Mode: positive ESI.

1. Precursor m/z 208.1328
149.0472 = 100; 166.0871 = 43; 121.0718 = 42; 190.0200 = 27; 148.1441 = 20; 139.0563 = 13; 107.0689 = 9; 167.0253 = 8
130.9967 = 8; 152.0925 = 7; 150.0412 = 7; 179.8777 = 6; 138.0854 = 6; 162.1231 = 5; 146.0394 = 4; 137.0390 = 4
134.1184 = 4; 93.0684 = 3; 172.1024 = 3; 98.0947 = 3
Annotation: Tentative composition C12H18NO2+. The spectrum may be mixed. It comes off at 74.3 min. Collision energy 35.

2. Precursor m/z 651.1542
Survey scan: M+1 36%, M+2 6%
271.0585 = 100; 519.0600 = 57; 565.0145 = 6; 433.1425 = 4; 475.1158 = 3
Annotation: Candidate ion formulas, none certain: C23H32N4O16P+ 0.09. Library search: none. It comes off at 74.5 min. Collision energy 35.

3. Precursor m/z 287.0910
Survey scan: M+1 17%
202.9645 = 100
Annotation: Tentative composition C16H15O5+. A better scan would help confirm this. Some main peaks are unassigned, so the spectrum may be mixed. It comes off at 75.3 min. Collision energy 35.

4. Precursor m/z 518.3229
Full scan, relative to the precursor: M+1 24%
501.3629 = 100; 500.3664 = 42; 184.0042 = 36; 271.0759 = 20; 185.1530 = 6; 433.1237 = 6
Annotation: Tentative composition C26H49NO7P+. A better scan would help confirm this. Some main peaks are unassigned, so the spectrum may be mixed. It comes off at 76.5 min. Collision energy 35.

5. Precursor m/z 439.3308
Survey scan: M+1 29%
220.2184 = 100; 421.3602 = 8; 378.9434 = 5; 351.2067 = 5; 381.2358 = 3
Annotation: Candidate ion formulas, none certain: C28H43N2O2+ 0.12. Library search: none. It comes off at 76.8 min. Collision energy 35.

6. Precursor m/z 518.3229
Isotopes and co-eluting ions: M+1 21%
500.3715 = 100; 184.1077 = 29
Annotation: Tentative composition C26H49NO7P+. A better scan would help confirm this. Some main peaks are unassigned, so the spectrum may be mixed. It comes off at 76.8 min. Collision energy 35.

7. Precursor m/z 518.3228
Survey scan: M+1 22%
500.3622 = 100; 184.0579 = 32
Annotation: Tentative composition C26H49NO7P+. A better scan would help confirm this. Some main peaks are unassigned, so the spectrum may be mixed. It comes off at 76.8 min. Collision energy 35.

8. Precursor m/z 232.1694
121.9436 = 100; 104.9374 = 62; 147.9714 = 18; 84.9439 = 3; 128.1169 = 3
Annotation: Tentative composition C15H22NO+. Some main peaks are unassigned, so the spectrum may be mixed. It comes off at 77.1 min. Collision energy 35.

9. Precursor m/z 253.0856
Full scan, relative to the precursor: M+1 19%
151.0386 = 100 C8H7O3+; 235.0462 = 19; 238.0845 = 14; 225.1360 = 10; 197.1461 = 7; 207.0215 = 7; 217.1551 = 6; 167.1470 = 6
169.0998 = 6; 128.9994 = 6; 179.1028 = 5; 174.9417 = 3
Annotation: Tentative composition C16H13O3+. It comes off at 77.2 min. Collision energy 35.

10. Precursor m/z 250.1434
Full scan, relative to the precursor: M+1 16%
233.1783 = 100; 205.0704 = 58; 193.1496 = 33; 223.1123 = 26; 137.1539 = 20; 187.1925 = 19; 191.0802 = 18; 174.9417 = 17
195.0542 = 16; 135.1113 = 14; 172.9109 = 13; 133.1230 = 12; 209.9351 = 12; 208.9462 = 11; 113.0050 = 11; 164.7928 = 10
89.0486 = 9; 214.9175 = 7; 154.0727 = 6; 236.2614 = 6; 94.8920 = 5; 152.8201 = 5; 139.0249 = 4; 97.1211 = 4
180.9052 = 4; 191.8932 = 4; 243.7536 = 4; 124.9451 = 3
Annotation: Tentative composition C14H20NO3+. Some main peaks are unassigned, so the spectrum may be mixed. It comes off at 78.0 min. Collision energy 35.

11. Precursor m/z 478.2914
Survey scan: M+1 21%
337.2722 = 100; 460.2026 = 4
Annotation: Tentative composition C23H45NO7P+. A better scan would help confirm this. It comes off at 78.0 min. Collision energy 35.

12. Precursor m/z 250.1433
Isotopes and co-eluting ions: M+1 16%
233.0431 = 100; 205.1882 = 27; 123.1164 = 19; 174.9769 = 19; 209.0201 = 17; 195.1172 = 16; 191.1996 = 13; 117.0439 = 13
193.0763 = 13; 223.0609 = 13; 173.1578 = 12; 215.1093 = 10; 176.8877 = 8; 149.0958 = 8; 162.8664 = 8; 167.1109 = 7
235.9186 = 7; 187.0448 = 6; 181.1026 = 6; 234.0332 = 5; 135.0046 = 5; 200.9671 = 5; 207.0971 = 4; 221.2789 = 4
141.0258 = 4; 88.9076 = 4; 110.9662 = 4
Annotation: Tentative composition C14H20NO3+. A better scan would help confirm this. Some main peaks are unassigned, so the spectrum may be mixed. It comes off at 78.3 min. Collision energy 35.

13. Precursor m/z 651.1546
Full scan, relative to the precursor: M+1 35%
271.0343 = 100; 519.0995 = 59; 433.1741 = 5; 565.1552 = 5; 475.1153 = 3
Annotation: Composition C29H31O17+; not identified further. A better scan would help confirm this. Some main peaks are unassigned, so the spectrum may be mixed. It comes off at 78.5 min. Collision energy 35.

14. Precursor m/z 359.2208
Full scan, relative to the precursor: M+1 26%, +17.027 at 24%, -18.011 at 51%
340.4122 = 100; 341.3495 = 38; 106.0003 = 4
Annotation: Tentative composition C22H31O4+. A better scan would help confirm this. Some main peaks are unassigned, so the spectrum may be mixed. It comes off at 78.5 min. Collision energy 35.

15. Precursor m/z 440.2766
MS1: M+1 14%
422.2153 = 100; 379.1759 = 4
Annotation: Tentative composition C20H43NO7P+. Some main peaks are unassigned, so the spectrum may be mixed. It comes off at 78.5 min. Collision energy 35.

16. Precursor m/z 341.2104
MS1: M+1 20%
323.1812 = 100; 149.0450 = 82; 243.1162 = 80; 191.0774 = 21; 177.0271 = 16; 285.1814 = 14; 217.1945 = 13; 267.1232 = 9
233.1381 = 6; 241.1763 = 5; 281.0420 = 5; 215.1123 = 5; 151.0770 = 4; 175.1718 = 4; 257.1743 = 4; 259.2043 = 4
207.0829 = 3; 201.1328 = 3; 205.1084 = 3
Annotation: Tentative composition C22H29O3+. Another ion of the same compound would help confirm this. Some main peaks are unassigned, so the spectrum may be mixed. It comes off at 78.6 min. Collision energy 35.

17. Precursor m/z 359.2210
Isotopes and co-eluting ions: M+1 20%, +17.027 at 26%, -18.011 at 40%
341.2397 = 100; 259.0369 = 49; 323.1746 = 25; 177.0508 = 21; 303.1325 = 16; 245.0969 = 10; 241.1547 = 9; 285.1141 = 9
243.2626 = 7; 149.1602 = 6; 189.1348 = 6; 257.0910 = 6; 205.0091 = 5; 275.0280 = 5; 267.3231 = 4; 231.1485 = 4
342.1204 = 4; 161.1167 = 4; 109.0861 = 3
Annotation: Tentative composition C22H31O4+. A better scan would help confirm this. Some main peaks are unassigned, so the spectrum may be mixed. It comes off at 78.9 min. Collision energy 35.

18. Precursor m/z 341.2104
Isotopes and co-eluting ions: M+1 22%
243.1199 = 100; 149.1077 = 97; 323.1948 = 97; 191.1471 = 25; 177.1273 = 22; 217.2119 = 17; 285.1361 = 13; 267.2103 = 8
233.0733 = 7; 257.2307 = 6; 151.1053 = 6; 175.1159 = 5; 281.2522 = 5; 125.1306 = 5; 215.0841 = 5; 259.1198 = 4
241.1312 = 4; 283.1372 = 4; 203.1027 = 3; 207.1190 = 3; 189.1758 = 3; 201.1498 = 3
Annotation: Tentative composition C22H29O3+. Some main peaks are unassigned, so the spectrum may be mixed. It comes off at 78.9 min. Collision energy 35.

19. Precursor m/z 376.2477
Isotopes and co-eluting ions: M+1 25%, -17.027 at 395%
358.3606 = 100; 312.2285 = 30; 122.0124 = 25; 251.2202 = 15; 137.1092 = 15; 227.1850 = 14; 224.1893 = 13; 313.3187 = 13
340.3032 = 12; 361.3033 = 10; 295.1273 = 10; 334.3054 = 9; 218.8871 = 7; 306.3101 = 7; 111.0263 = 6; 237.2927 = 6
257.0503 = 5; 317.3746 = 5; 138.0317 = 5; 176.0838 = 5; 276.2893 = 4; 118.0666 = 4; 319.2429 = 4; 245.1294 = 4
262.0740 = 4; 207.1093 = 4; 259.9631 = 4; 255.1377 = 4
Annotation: Tentative composition C22H34NO4+. Another ion of the same compound would help confirm this. Some main peaks are unassigned, so the spectrum may be mixed. It comes off at 79.0 min. Collision energy 35.

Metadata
Listed for the study as a whole: Petroselinum crispum, blank sample
MS platform: LTQ-FT (Thermo Fisher Scientific)
Sample metadata: tissue: shoot; cultivar: Paramount; treatment: greenhouse grown; organism: Petroselinum crispum
Study: LC-MS analysis of parsley
Accession: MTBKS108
